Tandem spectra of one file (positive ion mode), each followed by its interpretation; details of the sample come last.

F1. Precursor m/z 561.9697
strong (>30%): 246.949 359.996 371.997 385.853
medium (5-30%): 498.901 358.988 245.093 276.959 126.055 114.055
Low-mass fragments fit 126.055 C6H8NO2+, 114.055 C5H8NO2+. Retention 426 s.

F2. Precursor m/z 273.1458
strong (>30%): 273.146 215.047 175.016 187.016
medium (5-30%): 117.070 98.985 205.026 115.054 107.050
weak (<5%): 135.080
The ion is C15H22NaO3+. This ion alone may not settle the call. Much of the strong signal is not assigned to this ion. Retention 422 s.

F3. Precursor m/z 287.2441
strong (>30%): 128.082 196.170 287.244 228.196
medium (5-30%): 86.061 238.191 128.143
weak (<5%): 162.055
Ion C14H31N4O2+, likely [M+H]+ of C14H30N4O2; structure open. Confidence 0.76. Retention 343 s.
Annotated peaks: 287.244: C14H31N4O2+ precursor; 238.191: C13H24N3O+ loss of CH7NO; 228.196: C13H26NO2+ loss of CH5N3; 196.170: C12H22NO+ loss of C2H9N3O; 128.143: C8H18N+; 128.082: C5H10N3O+; 86.061: C4H8NO+

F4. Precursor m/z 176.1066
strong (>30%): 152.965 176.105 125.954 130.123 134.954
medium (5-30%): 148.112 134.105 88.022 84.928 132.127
Neutral losses: CO to 148.112. Low-mass fragments fit 148.112 C10H14N+. Retention 460 s.

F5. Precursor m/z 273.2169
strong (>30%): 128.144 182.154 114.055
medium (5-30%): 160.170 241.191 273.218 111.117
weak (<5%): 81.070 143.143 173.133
Ion formula probably C14H29N2O3+. Confidence 0.57. Retention 389 s.
Annotated peaks: 273.218: C14H29N2O3+ precursor; 241.191: C13H25N2O2+ loss of CH4O; 182.154: C11H20NO+ loss of C3H9NO2; 173.133: C13H17+; 160.170: C9H22NO+; 143.143: C9H19O+; 128.144: C8H18N+; 114.055: C5H8NO2+; 111.117: C8H15+; 81.070: C6H9+

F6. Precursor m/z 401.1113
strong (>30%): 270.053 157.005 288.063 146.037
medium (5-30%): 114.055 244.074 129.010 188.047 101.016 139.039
Tentative formulas, best first: C16H22N2O8P+, score 0.58. If right, neutral C16H21N2O8P, [M+H]+. Assuming C16H22N2O8P+: peaks explained: 288.063 C11H15NO6P+, 270.053 C11H13NO5P+, 244.074 C10H15NO4P+, 188.047 C7H11NO3P+, 157.005 C6H6O3P+, 139.039 C7H7O3+, 114.055 C5H8NO2+. Retention 340 s.

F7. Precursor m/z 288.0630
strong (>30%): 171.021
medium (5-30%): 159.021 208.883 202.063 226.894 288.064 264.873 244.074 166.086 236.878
Tentative formulas, best first: C11H15NO6P+, score 0.83. If right, neutral C11H14NO6P, [M+H]+. Assuming C11H15NO6P+: main product ions: 244.074 C10H15NO4P+, 202.063 C8H13NO3P+, 171.021 C7H8O3P+, 166.086 C9H12NO2+, 159.021 C6H8O3P+. Neutral losses: CO2 to 244.074, C3H2O3 to 202.063, C5H7NO3 to 159.021. Retention 405 s.

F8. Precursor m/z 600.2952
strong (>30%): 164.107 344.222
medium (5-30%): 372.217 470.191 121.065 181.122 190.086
Ion formula probably C28H46N3O9S+. Confidence 0.53. Retention 402 s.
Annotated peaks: 344.222: C21H30NO3+; 190.086: C11H12NO2+; 181.122: C11H17O2+; 164.107: C10H14NO+; 121.065: C8H9O+

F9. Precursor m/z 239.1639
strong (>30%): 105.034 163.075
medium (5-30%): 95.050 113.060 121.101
Ion C14H23O3+, likely [M+H]+ of C14H22O3; structure open. Confidence 0.85. Retention 436 s.
Annotated peaks: 121.101: C9H13+; 113.060: C6H9O2+; 105.034: C7H5O+; 95.050: C6H7O+

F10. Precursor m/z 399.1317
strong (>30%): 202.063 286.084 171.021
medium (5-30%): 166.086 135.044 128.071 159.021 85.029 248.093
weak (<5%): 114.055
Tentative formulas, best first: C18H24ClN2O6+, score 0.10. Low-mass fragments fit 128.071 C6H10NO2+, 85.029 C4H5O2+. Retention 425 s.

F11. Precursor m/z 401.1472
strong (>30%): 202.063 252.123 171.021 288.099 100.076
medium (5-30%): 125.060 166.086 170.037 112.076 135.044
Low-mass fragments fit 125.060 C7H9O2+, 112.076 C6H10NO+, 100.076 C5H10NO+. Retention 397 s.

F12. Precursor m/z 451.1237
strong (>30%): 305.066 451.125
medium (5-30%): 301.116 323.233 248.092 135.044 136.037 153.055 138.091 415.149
Neutral losses: C6H10O4 to 305.066. Low-mass fragments fit 153.055 C8H9O3+, 138.091 C8H12NO+. Retention 420 s.

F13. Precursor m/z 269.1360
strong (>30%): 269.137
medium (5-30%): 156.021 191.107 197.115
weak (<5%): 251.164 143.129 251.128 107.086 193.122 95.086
Ion C12H22NaO5+, likely [M+Na]+ of C12H22O5; structure open. Confidence 0.84. Retention 368 s.
Annotated peaks: 269.137: C12H22NaO5+ precursor; 197.115: C9H18NaO3+ loss of C3H4O2; 193.122: C12H17O2+ loss of H5NaO3; 191.107: C12H15O2+ loss of H7NaO3; 107.086: C8H11+; 95.086: C7H11+

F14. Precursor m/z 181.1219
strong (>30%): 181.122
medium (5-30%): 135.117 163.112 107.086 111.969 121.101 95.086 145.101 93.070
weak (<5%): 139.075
[M+H]+ of C11H16O2, probably Dihydroactinidiolide, CC1(C)CCCC2(C)OC(=O)C=C12. Class: Benzofurans. Confidence 0.82. Retention 463 s.
Ranked candidates for C11H16O2 [M+H]+: Dihydroactinidiolide, CC1(C)CCCC2(C)OC(=O)C=C12 0.82; something else 0.18
Annotated peaks: 181.122: C11H17O2+ precursor; 163.112: C11H15O+ loss of H2O; 145.101: C11H13+ loss of 2 H2O; 139.075: C8H11O2+ loss of C3H6; 135.117: C10H15+ loss of CH2O2; 121.101: C9H13+ loss of C2H4O2; 107.086: C8H11+ loss of C3H6O2; 95.086: C7H11+ loss of C4H6O2; 93.070: C7H9+ loss of C4H8O2

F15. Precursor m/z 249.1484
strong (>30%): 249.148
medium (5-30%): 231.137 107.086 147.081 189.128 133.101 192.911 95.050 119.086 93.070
Neutral losses: C2H4O2 to 189.128. Low-mass fragments fit 133.101 C10H13+, 119.086 C9H11+, 107.086 C8H11+, 95.050 C6H7O+, 93.070 C7H9+. Retention 394 s.

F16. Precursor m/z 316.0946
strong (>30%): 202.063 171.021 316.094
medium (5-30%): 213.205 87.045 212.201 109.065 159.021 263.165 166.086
Ion formula probably C14H19ClNO5+. Confidence 0.59. Retention 421 s.
Annotated peaks: 316.094: C14H19ClNO5+ precursor; 202.063: C9H13ClNO2+; 171.021: C8H8ClO2+; 166.086: C9H12NO2+; 159.021: C7H8ClO2+; 109.065: C7H9O+; 87.045: C4H7O2+

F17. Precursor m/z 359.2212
strong (>30%): 359.219 299.201 123.081 239.143 197.133
medium (5-30%): 281.190 211.149 221.133 111.081 147.081
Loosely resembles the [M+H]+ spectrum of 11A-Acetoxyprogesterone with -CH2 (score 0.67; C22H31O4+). Tentative formulas, best first: C22H31O4+, score 0.88. Assuming C22H31O4+: fragment formulas: 299.201 C20H27O2+, 239.143 C17H19O+, 211.149 C16H19+, 197.133 C15H17+, 147.081 C10H11O+, 123.081 C8H11O+, 111.081 C7H11O+. Neutral losses: C2H4O2 to 299.201. Retention 390 s.

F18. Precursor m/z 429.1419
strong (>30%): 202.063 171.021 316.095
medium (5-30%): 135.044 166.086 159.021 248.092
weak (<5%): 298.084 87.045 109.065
Tentative formulas, best first: C19H26ClN2O7+, score 0.10. Retention 420 s.

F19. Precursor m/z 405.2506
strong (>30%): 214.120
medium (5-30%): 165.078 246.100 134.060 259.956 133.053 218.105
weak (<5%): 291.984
Ion formula probably C24H34N2NaO2+. This scan alone may not settle the call. Confidence 0.77. Retention 458 s.
Annotated peaks: 214.120: C12H17NNaO+; 165.078: C9H11NO2+•; 134.060: C8H8NO+

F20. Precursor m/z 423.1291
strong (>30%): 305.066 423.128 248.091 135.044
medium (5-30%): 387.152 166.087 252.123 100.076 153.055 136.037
Low-mass fragments fit 153.055 C8H9O3+, 100.076 C5H10NO+. Retention 398 s.

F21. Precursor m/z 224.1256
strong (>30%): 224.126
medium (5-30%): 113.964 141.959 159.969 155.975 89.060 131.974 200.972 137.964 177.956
The ion is C10H19NNaO3+. This ion alone may not settle the call. Retention 327 s.

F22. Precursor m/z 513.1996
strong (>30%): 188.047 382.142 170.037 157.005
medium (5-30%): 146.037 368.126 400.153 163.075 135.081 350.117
Tentative formulas, best first: C28H30N2NaO6+, score 0.24. Low-mass fragments fit 135.081 C9H11O+. Retention 446 s.

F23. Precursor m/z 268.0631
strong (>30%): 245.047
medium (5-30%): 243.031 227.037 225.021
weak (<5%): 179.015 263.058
Likely iron adduct ion: FeC11H18NO3+. Confidence 0.57. Retention 341 s.

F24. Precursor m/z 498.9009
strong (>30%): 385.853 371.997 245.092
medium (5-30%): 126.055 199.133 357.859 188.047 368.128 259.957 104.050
Low-mass fragments fit 126.055 C6H8NO2+, 104.050 C7H6N+. Retention 431 s.

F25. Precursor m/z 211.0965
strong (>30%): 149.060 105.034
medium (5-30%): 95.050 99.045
Tentatively 2-(2-Hydroxyethoxy)ethyl benzoate, O=C(OCCOCCO)c1ccccc1 (C11H14O4, [M+H]+). Confidence 0.55. Retention 329 s.
Ranked candidates for C11H14O4 [M+H]+: 2-(2-Hydroxyethoxy)ethyl benzoate, O=C(OCCOCCO)c1ccccc1 0.55; something else 0.45
Annotated peaks: 149.060: C9H9O2+ loss of C2H6O2; 105.034: C7H5O+; 99.045: C5H7O2+; 95.050: C6H7O+

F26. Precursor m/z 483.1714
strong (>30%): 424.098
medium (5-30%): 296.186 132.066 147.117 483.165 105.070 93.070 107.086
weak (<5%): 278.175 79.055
Low-mass fragments fit 132.066 C5H10NO3+, 107.086 C8H11+, 105.070 C8H9+, 93.070 C7H9+. Retention 423 s.

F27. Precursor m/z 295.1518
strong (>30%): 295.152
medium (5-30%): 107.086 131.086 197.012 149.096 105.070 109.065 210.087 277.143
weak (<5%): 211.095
Neutral losses: H2O to 277.143. Low-mass fragments fit 131.086 C10H11+, 109.065 C7H9O+, 107.086 C8H11+, 105.070 C8H9+. Retention 345 s.

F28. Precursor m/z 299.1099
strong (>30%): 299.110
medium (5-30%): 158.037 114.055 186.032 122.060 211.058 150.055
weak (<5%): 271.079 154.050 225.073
Ion formula probably C12H20NaO7+. This ion alone may not settle the call. Retention 402 s.

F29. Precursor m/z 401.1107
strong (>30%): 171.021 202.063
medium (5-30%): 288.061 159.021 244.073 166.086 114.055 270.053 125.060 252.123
Tentative formulas, best first: C16H22N2O8P+, score 0.67. If right, neutral C16H21N2O8P, [M+H]+. Assuming C16H22N2O8P+: peaks explained: 270.053 C11H13NO5P+, 244.073 C10H15NO4P+, 202.063 C8H13NO3P+, 171.021 C7H8O3P+, 166.086 C9H12NO2+, 159.021 C6H8O3P+, 125.060 C7H9O2+, 114.055 C5H8NO2+. Retention 407 s.

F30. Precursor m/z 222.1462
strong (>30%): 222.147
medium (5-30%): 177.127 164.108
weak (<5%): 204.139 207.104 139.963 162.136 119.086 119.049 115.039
The ion is C11H21NNaO2+. This ion alone may not settle the call. Retention 373 s.

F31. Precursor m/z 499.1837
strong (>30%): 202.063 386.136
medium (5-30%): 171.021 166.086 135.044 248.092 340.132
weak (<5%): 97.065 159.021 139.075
Ion C23H32ClN2O8+, likely [M+H]+ of C23H31ClN2O8; structure open. This ion alone may not settle the call. Confidence 0.77. Retention 465 s.
Annotated peaks: 386.136: C18H25ClNO6+; 340.132: C17H23ClNO4+; 248.092: C13H14NO4+; 202.063: C9H13ClNO2+; 171.021: C8H8ClO2+; 166.086: C9H12NO2+; 159.021: C7H8ClO2+; 139.075: C8H11O2+; 135.044: C8H7O2+; 97.065: C6H9O+

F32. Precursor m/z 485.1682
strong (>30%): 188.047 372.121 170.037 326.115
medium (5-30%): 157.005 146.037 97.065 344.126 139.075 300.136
Low-mass fragments fit 97.065 C6H9O+. Retention 410 s.

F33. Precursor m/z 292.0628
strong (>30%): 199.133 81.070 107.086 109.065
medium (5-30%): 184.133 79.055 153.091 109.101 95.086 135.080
Low-mass fragments fit 109.065 C7H9O+, 107.086 C8H11+, 95.086 C7H11+, 81.070 C6H9+, 79.055 C6H7+. Retention 464 s.

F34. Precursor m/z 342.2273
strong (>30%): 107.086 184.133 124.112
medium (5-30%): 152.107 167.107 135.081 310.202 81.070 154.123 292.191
Ion C18H32NO5+, likely [M+H]+ of C18H31NO5; structure open. Confidence 0.81. Retention 425 s.
Annotated peaks: 310.202: C17H28NO4+ loss of CH4O; 292.191: C17H26NO3+ loss of CH6O2; 184.133: C10H18NO2+; 167.107: C10H15O2+; 154.123: C9H16NO+; 152.107: C9H14NO+; 135.081: C9H11O+; 124.112: C8H14N+; 107.086: C8H11+; 81.070: C6H9+

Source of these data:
Source given for the study: environmental samples
Instrument: Q Exactive
Preparation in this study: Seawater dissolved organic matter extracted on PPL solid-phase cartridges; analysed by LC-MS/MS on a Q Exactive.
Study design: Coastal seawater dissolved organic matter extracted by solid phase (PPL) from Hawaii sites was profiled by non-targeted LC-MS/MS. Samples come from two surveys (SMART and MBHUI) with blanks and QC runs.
Setting: coastal survey (MBHUI)
Extract: PPL solid phase extraction
Material: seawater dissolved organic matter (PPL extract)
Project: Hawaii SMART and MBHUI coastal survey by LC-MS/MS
